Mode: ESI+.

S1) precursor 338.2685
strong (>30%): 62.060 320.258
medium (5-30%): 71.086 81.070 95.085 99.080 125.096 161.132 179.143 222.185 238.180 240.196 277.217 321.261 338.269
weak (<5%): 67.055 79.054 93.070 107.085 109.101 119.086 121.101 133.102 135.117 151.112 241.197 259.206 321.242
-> Likely the lipid NAE 18:3;O (C20H35NO3, [M+H]+). (p = 0.81). Elutes at 294 s.
Assigned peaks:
62.060 C2H8NO+
67.055 C5H7+
71.086 C5H11+
81.070 C6H9+
95.085 C7H11+
99.080 C6H11O+
107.085 C8H11+
109.101 C8H13+
121.101 C9H13+
125.096 C8H13O+
135.117 C10H15+
151.112 C10H15O+ (loss of C10H21NO2)
161.132 C12H17+ (loss of C8H19NO3)
179.143 C12H19O+ (loss of C8H17NO2)
222.185 C14H24NO+ (loss of C6H12O2)
238.180 C14H24NO2+ (loss of C6H12O)
240.196 C14H26NO2+ (loss of C6H10O)
277.217 C18H29O2+ (loss of C2H7NO)
320.258 C20H34NO2+ (loss of H2O)
338.269 C20H36NO3+ (precursor)

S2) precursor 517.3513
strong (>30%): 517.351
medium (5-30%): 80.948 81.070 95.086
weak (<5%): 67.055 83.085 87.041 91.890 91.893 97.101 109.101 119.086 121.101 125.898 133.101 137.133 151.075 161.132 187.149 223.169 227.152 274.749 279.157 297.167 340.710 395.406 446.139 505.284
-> Best ion formula, uncertain: C29H50NaO6+. This ion alone may not settle the call. (p = 0.70). Elutes at 294 s.
Assigned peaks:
67.055 C5H7+
81.070 C6H9+
83.085 C6H11+
95.086 C7H11+
97.101 C7H13+
109.101 C8H13+
119.086 C9H11+
121.101 C9H13+
133.101 C10H13+
137.133 C10H17+
151.075 C9H11O2+
161.132 C12H17+
187.149 C14H19+
223.169 C14H23O2+
279.157 C14H24NaO4+
297.167 C14H26NaO5+
517.351 C29H50NaO6+ (precursor)

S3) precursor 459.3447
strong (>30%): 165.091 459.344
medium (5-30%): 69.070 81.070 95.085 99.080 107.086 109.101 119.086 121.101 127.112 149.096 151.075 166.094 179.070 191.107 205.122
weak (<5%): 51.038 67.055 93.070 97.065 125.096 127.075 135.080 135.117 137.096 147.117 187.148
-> Low-mass fragments fit 165.091 C10H13O2+, 149.096 C10H13O+, 127.112 C8H15O+, 121.101 C9H13+, 119.086 C9H11+, 109.101 C8H13+, 107.086 C8H11+, 99.080 C6H11O+, 95.085 C7H11+, 81.070 C6H9+, 69.070 C5H9+. Formula candidates: C27H48NaO4+ (93% of fragment height). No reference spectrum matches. Elutes at 294 s.

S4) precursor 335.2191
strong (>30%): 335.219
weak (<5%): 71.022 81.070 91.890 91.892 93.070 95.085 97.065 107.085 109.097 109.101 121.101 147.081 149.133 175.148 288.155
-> Best ion formula, uncertain: C18H32NaO4+. A better scan would help confirm this. (p = 0.69). Elutes at 296 s.
Assigned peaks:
81.070 C6H9+
93.070 C7H9+
95.085 C7H11+
97.065 C6H9O+
107.085 C8H11+
109.101 C8H13+
121.101 C9H13+
147.081 C10H11O+ (loss of C8H21NaO3)
149.133 C11H17+ (loss of C7H15NaO4)
175.148 C13H19+ (loss of C5H13NaO4)
335.219 C18H32NaO4+ (precursor)

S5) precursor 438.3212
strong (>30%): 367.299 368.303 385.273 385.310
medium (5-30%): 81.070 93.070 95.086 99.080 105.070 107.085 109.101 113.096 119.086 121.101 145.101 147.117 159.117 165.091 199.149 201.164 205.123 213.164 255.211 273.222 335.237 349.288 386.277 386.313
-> Composition C25H44NO5+; not identified further. A better scan would help confirm this. (p = 0.97). Elutes at 297 s.
Assigned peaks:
81.070 C6H9+
93.070 C7H9+
95.086 C7H11+
99.080 C6H11O+
105.070 C8H9+
107.085 C8H11+
109.101 C8H13+
113.096 C7H13O+
119.086 C9H11+
121.101 C9H13+
145.101 C11H13+
147.117 C11H15+
159.117 C12H15+
165.091 C10H13O2+
199.149 C15H19+
201.164 C15H21+
205.123 C13H17O2+
213.164 C16H21+
273.222 C19H29O+ (loss of C6H15NO4)
335.237 C24H31O+ (loss of CH13NO4)
385.273 C25H37O3+ (loss of 2 H2O + NH3)

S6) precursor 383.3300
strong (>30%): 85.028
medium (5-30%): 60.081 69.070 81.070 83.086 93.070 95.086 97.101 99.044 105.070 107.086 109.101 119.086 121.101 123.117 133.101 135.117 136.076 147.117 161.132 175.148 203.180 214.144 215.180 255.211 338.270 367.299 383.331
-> Composition C27H43O+; not identified further. Class: Steroids and steroid derivatives. (p = 1.00). Elutes at 297 s.
Assigned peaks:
69.070 C5H9+
81.070 C6H9+
83.086 C6H11+
93.070 C7H9+
95.086 C7H11+
97.101 C7H13+
105.070 C8H9+
107.086 C8H11+
109.101 C8H13+
119.086 C9H11+
121.101 C9H13+
123.117 C9H15+
133.101 C10H13+
135.117 C10H15+
147.117 C11H15+
161.132 C12H17+
175.148 C13H19+
203.180 C15H23+ (loss of C12H20O)
215.180 C16H23+ (loss of C11H20O)
255.211 C19H27+ (loss of C8H16O)
367.299 C26H39O+ (loss of CH4)
383.331 C27H43O+ (precursor)

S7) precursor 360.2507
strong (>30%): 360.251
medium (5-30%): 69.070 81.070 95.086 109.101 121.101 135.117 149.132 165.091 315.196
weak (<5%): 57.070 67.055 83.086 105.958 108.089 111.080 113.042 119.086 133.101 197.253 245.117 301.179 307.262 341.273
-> A weak lead: NAE 18:3;O, C20H35NO3, [M+Na]+. This ion alone may not settle the call. (p = 0.54). Elutes at 297 s.
Assigned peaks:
57.070 C4H9+
67.055 C5H7+
69.070 C5H9+
81.070 C6H9+
83.086 C6H11+
95.086 C7H11+
109.101 C8H13+
111.080 C7H11O+
119.086 C9H11+
121.101 C9H13+
133.101 C10H13+
135.117 C10H15+
149.132 C11H17+
165.091 C10H13O2+ (loss of C10H22NNaO)
360.251 C20H35NNaO3+ (precursor)

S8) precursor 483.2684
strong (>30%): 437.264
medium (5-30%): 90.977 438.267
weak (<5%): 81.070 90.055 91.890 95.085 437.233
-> Precursor loses CH2O2 to 437.264. Formula candidates: C24H39N2O8+ (60% of fragment height); C28H39N2O3S+ (60% of fragment height). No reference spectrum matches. Elutes at 298 s.

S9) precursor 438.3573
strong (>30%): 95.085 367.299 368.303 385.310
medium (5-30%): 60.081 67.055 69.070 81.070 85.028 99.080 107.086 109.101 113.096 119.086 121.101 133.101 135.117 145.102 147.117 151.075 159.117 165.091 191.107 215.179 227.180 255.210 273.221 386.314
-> C26H48NO4+; most likely C26H44O4 as [M+NH4]+. No structure assigned. (p = 0.85). Elutes at 299 s.
Possible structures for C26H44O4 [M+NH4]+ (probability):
CCC(=O)CCC(C)C1CCC2C3C(O)CC4CC(O)CCC4(C)C3CC(O)C12C (5%)
CC(=O)CCCC(C)C1CCC2C3C(O)CC4CC(O)CCC4(C)C3CC(O)C12C (in silico) (3%)
CC(C=O)CC(C)C1CCC2C3C(O)C(C)C4CC(O)CCC4(C)C3CC(O)C12C (3%)
none of these (89%)
Assigned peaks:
67.055 C5H7+
69.070 C5H9+
81.070 C6H9+
85.028 C4H5O2+
95.085 C7H11+
99.080 C6H11O+
107.086 C8H11+
109.101 C8H13+
113.096 C7H13O+
119.086 C9H11+
121.101 C9H13+
133.101 C10H13+
135.117 C10H15+
145.102 C11H13+
147.117 C11H15+
151.075 C9H11O2+
159.117 C12H15+
165.091 C10H13O2+
191.107 C12H15O2+
215.179 C16H23+
227.180 C17H23+
367.299 C26H39O+ (loss of H9NO3)
385.310 C26H41O2+ (loss of 2 H2O + NH3)

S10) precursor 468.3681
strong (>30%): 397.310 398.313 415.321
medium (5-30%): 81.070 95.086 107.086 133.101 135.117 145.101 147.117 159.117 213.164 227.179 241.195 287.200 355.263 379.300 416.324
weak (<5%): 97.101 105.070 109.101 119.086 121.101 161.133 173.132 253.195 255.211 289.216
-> [M+NH4]+ of C27H46O5; best candidate, uncertain: trihydroxycholestanoic acid, CC(CCCC(C)C1CCC2C3C(O)CC4CC(O)CCC4(C)C3CC(O)C12C)C(=O)O. Class: Steroids and steroid derivatives. (p = 0.67). Elutes at 299 s.
Possible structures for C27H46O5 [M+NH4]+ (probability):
trihydroxycholestanoic acid, CC(CCCC(C)C1CCC2C3C(O)CC4CC(O)CCC4(C)C3CC(O)C12C)C(=O)O (67%)
CC(CCCC(C)C1CC(O)C2C3C(O)CC4CC(O)CCC4(C)C3CCC12C)C(=O)O (3%)
none of these (30%)
Assigned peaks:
81.070 C6H9+
95.086 C7H11+
97.101 C7H13+
105.070 C8H9+
107.086 C8H11+
109.101 C8H13+
119.086 C9H11+
121.101 C9H13+
133.101 C10H13+
135.117 C10H15+
145.101 C11H13+
147.117 C11H15+
159.117 C12H15+
161.133 C12H17+
173.132 C13H17+
213.164 C16H21+
227.179 C17H23+
241.195 C18H25+
255.211 C19H27+
355.263 C24H35O2+ (loss of C3H15NO3)
379.300 C27H39O+ (loss of H11NO4)
397.310 C27H41O2+ (loss of H9NO3)
415.321 C27H43O3+ (loss of 2 H2O + NH3)

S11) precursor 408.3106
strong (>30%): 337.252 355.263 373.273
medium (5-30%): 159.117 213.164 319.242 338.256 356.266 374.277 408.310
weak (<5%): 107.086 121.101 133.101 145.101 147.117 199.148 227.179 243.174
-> [M+NH4]+ of C24H38O4; a weak lead is 7alpha-hydroxy-3-oxo-5beta-cholan-24-oate, CC(CCC(=O)O)C1CCC2C3C(O)CC4CC(=O)CCC4(C)C3CCC12C or something close to it. Class: Steroids and steroid derivatives. (p = 0.68). Elutes at 300 s.
Possible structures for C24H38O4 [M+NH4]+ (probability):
Apocholic acid, CC(CCC(=O)O)C1CCC2=C3CCC4CC(O)CCC4(C)C3CC(O)C21C (30%)
7alpha-hydroxy-3-oxo-5beta-cholan-24-oate, CC(CCC(=O)O)C1CCC2C3C(O)CC4CC(=O)CCC4(C)C3CCC12C (12%)
none of these (58%)
Assigned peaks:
159.117 C12H15+
213.164 C16H21+ (loss of C8H21NO4)
319.242 C24H31+ (loss of H11NO4)
337.252 C24H33O+ (loss of H9NO3)
355.263 C24H35O2+ (loss of 2 H2O + NH3)
373.273 C24H37O3+ (loss of H2O + NH3)
408.310 C24H42NO4+ (precursor)

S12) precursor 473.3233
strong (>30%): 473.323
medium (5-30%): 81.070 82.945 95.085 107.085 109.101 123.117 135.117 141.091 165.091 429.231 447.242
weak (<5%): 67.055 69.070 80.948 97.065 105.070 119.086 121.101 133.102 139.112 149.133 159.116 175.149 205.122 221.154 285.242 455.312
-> C27H46NaO5+; most likely C27H46O5 as [M+Na]+. No structure assigned. A better scan would help confirm this. (p = 0.84). Elutes at 301 s.
Assigned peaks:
67.055 C5H7+
69.070 C5H9+
81.070 C6H9+
95.085 C7H11+
97.065 C6H9O+
105.070 C8H9+
107.085 C8H11+
109.101 C8H13+
119.086 C9H11+
121.101 C9H13+
123.117 C9H15+
133.102 C10H13+
135.117 C10H15+
139.112 C9H15O+
141.091 C8H13O2+
149.133 C11H17+
159.116 C12H15+
165.091 C10H13O2+
175.149 C13H19+
205.122 C13H17O2+
221.154 C14H21O2+
285.242 C17H33O3+ (loss of C10H13NaO2)
473.323 C27H46NaO5+ (precursor)

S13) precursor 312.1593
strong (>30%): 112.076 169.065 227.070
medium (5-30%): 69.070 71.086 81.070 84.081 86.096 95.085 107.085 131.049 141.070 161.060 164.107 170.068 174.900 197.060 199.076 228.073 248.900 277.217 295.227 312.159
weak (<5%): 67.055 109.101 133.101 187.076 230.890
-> [M+H]+ of C19H21NO3; best candidate, uncertain: Piperettine, O=C(C=CC=CC=Cc1ccc2c(c1)OCO2)N1CCCCC1. Class: Benzodioxoles. (p = 0.70). Elutes at 302 s.
Possible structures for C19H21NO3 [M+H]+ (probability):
Piperettine, O=C(C=CC=CC=Cc1ccc2c(c1)OCO2)N1CCCCC1 (70%)
none of these (30%)
Assigned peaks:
67.055 C5H7+
69.070 C5H9+
71.086 C5H11+
81.070 C6H9+
84.081 C5H10N+
86.096 C5H12N+
95.085 C7H11+
107.085 C8H11+
109.101 C8H13+
112.076 C6H10NO+
131.049 C9H7O+ (loss of C10H15NO2)
133.101 C10H13+ (loss of C9H9NO3)
141.070 C11H9+ (loss of C8H13NO3)
161.060 C10H9O2+ (loss of C9H13NO)
164.107 C10H14NO+ (loss of C9H8O2)
169.065 C12H9O+ (loss of C7H13NO2)
187.076 C12H11O2+ (loss of C7H11NO)
197.060 C13H9O2+ (loss of C6H13NO)
199.076 C13H11O2+ (loss of C6H11NO)
227.070 C14H11O3+ (loss of C5H11N)
312.159 C19H22NO3+ (precursor)

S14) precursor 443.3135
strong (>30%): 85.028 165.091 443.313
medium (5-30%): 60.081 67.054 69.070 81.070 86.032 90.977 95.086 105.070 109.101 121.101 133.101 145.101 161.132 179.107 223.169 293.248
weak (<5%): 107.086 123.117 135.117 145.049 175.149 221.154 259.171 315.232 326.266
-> C26H44NaO4+; most likely C26H44O4 as [M+Na]+. No structure assigned. This ion alone may not settle the call. (p = 0.74). Elutes at 302 s.
Assigned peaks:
67.054 C5H7+
69.070 C5H9+
81.070 C6H9+
85.028 C4H5O2+
95.086 C7H11+
105.070 C8H9+
107.086 C8H11+
109.101 C8H13+
121.101 C9H13+
123.117 C9H15+
133.101 C10H13+
135.117 C10H15+
145.049 C6H9O4+
145.101 C11H13+
161.132 C12H17+
165.091 C10H13O2+
175.149 C13H19+
179.107 C11H15O2+
221.154 C14H21O2+
223.169 C14H23O2+
293.248 C19H33O2+ (loss of C7H11NaO2)
315.232 C21H31O2+ (loss of C5H13NaO2)
443.313 C26H44NaO4+ (precursor)

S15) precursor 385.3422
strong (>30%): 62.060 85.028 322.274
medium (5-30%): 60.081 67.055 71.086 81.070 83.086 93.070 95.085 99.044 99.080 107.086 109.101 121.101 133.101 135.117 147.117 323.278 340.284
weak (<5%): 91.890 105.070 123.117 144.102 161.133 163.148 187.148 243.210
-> Best ion formula, uncertain: C22H45N2O3+. A better scan would help confirm this. (p = 0.77). Elutes at 303 s.
Assigned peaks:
60.081 C3H10N+
62.060 C2H8NO+
67.055 C5H7+
71.086 C5H11+
81.070 C6H9+
83.086 C6H11+
85.028 C4H5O2+
93.070 C7H9+
95.085 C7H11+
99.044 C5H7O2+
99.080 C6H11O+
105.070 C8H9+
107.086 C8H11+
109.101 C8H13+
121.101 C9H13+
123.117 C9H15+
133.101 C10H13+
135.117 C10H15+
144.102 C7H14NO2+
147.117 C11H15+
161.133 C12H17+
163.148 C12H19+
187.148 C14H19+ (loss of C8H26N2O3)
322.274 C20H36NO2+ (loss of C2H9NO)
340.284 C20H38NO3+ (loss of C2H7N)

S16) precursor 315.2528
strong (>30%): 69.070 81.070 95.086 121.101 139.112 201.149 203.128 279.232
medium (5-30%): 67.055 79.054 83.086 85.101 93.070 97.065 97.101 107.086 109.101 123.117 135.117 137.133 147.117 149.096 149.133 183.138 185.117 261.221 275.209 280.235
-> A weak lead: FA 18:1;O2, C18H34O4, [M+H]+. (p = 0.54). Elutes at 305 s.
Assigned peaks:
67.055 C5H7+
69.070 C5H9+
79.054 C6H7+
81.070 C6H9+
83.086 C6H11+
85.101 C6H13+
93.070 C7H9+
95.086 C7H11+
97.065 C6H9O+
97.101 C7H13+
107.086 C8H11+
109.101 C8H13+
121.101 C9H13+ (loss of C9H22O4)
123.117 C9H15+ (loss of C9H20O4)
135.117 C10H15+ (loss of C8H20O4)
137.133 C10H17+ (loss of C8H18O4)
139.112 C9H15O+ (loss of C9H20O3)
147.117 C11H15+ (loss of C7H20O4)
149.096 C10H13O+ (loss of C8H22O3)
149.133 C11H17+ (loss of C7H18O4)
183.138 C11H19O2+ (loss of C7H16O2)
185.117 C10H17O3+ (loss of C8H18O)
201.149 C11H21O3+ (loss of C7H14O)
203.128 C10H19O4+ (loss of C8H16)
261.221 C18H29O+ (loss of 3 H2O)
279.232 C18H31O2+ (loss of 2 H2O)

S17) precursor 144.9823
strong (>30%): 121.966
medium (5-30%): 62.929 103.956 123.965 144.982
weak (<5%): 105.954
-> Reads as inorganic or metal-containing ion. (p = 0.80). Elutes at 305 s.

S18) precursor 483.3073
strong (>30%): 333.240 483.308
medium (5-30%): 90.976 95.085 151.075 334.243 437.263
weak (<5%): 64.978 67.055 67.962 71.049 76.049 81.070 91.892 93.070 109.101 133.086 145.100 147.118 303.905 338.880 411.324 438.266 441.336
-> Best ion formula, uncertain: C28H44NaO5+. (p = 0.66). Elutes at 306 s.
Assigned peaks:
67.055 C5H7+
71.049 C4H7O+
81.070 C6H9+
93.070 C7H9+
95.085 C7H11+
109.101 C8H13+
145.100 C11H13+
147.118 C11H15+
151.075 C9H11O2+
333.240 C19H34NaO3+ (loss of C9H10O2)
411.324 C26H44NaO2+ (loss of C2O3)
483.308 C28H44NaO5+ (precursor)

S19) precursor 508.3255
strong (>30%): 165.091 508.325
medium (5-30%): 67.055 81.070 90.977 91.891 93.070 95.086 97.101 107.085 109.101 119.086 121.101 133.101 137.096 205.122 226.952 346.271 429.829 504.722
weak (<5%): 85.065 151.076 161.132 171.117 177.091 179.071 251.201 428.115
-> Best ion formula, uncertain: C26H47NNaO7+. This ion alone may not settle the call. (p = 0.58). Elutes at 307 s.
Assigned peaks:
67.055 C5H7+
81.070 C6H9+
85.065 C5H9O+
93.070 C7H9+
95.086 C7H11+
97.101 C7H13+
107.085 C8H11+
109.101 C8H13+
119.086 C9H11+
121.101 C9H13+
133.101 C10H13+
137.096 C9H13O+
151.076 C9H11O2+
161.132 C12H17+
165.091 C10H13O2+
171.117 C13H15+
177.091 C11H13O2+
179.071 C10H11O3+
205.122 C13H17O2+
251.201 C16H27O2+
508.325 C26H47NNaO7+ (precursor)

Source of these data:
Organism or sample type: Homo sapiens
Instrument: Q Exactive
Preparation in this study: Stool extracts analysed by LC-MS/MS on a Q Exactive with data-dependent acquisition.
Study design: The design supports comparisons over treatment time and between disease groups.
Clinical group: Crohn's disease
Material: feces
Time: week 3
Study: Untargeted Metabolomics Samples UCSD
MassIVE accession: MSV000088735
